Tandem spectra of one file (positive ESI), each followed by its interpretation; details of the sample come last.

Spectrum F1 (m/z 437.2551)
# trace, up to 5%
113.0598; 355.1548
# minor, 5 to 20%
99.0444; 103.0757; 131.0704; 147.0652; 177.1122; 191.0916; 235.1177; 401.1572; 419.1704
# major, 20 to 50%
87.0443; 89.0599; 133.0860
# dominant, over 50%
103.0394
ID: Small ions: 103.0394 C4H7O3+, 89.0599 C4H9O2+, 87.0443 C4H7O2+. Possible markers: 89.0599 (polyethylene glycol unit). Formula candidates: C24H37O7+ (score 0.49, explains 80%). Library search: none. RT 4.0 min.

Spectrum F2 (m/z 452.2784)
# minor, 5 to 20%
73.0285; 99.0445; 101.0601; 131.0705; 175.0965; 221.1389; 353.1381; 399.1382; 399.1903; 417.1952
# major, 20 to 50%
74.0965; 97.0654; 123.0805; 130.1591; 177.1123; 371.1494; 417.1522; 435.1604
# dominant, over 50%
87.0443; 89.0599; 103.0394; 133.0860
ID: Small ions: 103.0394 C4H7O3+, 89.0599 C4H9O2+, 87.0443 C4H7O2+. Possible markers: 89.0599 (polyethylene glycol unit). Formula candidates: C21H43NO7P+ (score 0.31, explains 75%). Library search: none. RT 4.0 min.

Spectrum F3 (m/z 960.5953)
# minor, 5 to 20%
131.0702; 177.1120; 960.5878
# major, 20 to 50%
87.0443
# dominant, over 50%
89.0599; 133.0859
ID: [M+NH4]+ of C42H86O22, probably OCCOCCOCCOCCOCCOCCOCCOCCOCCOCCOCCOCCOCCOCCOCCOCCOCCOCCOCCOCCOCCO. Estimated probability 0.76. RT 4.1 min.
Candidates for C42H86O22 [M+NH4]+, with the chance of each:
- OCCOCCOCCOCCOCCOCCOCCOCCOCCOCCOCCOCCOCCOCCOCCOCCOCCOCCOCCOCCOCCO 0.76
- something else 0.24

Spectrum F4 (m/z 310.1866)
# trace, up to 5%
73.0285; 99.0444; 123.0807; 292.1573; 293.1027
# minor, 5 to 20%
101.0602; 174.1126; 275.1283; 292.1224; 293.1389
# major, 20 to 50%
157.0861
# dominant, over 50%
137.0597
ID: Likely formula C13H24O7 ([M+NH4]+, ion C13H28NO7+). This scan alone may not settle the call. Estimated probability 0.78. RT 4.0 min.

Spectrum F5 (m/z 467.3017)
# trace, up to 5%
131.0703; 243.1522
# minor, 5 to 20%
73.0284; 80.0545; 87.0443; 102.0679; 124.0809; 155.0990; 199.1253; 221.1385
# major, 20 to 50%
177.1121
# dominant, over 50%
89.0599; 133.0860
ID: Small ions: 89.0599 C4H9O2+, 87.0443 C4H7O2+, 73.0284 C3H5O2+. Possible markers: 89.0599 (polyethylene glycol unit). No formula scored well. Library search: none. RT 4.0 min.

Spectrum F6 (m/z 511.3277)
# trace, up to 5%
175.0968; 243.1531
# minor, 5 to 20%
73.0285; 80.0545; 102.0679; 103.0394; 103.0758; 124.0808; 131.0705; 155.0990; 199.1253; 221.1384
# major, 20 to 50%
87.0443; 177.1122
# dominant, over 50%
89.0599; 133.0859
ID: Formula candidates: C28H47O8+ (score 0.54, explains 78%). If C28H47O8+: fragment formulas: 175.0968 C8H15O4+, 131.0705 C6H11O3+, 103.0758 C5H11O2+, 103.0394 C4H7O3+, 87.0443 C4H7O2+, 73.0285 C3H5O2+. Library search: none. RT 4.1 min.

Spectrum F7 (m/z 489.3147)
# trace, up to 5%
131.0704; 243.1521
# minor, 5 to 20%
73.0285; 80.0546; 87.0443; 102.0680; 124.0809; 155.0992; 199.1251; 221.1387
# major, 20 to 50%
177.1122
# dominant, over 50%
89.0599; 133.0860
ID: Small ions: 89.0599 C4H9O2+, 87.0443 C4H7O2+, 73.0285 C3H5O2+. Possible markers: 89.0599 (polyethylene glycol unit). No formula scored well. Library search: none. RT 4.1 min.

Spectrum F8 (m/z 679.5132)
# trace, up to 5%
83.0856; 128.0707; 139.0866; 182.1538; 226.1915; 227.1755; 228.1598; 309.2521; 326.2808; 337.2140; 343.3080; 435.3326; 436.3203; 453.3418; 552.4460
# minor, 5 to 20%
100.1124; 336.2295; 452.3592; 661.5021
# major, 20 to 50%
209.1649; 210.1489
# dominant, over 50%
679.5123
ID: Neutral losses: H2O to 661.5021. Assigned ions: 210.1489 C12H20NO2+, 209.1649 C12H21N2O+. [M+H]+ of C36H66N6O6; a weak lead is O=C1CCCCC(=O)NCCCCCCNC(=O)CCCCC(=O)NCCCCCCNC(=O)CCCCC(=O)NCCCCCCN1 or something close to it. Estimated probability 0.51. RT 4.0 min.
Candidates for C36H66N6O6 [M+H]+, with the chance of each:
- O=C1CCCCC(=O)NCCCCCCNC(=O)CCCCC(=O)NCCCCCCNC(=O)CCCCC(=O)NCCCCCCN1 0.35
- something else 0.65

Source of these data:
Organism listed for the study: Cyanobacteria
Mass spectrometer: Q Exactive
Preparation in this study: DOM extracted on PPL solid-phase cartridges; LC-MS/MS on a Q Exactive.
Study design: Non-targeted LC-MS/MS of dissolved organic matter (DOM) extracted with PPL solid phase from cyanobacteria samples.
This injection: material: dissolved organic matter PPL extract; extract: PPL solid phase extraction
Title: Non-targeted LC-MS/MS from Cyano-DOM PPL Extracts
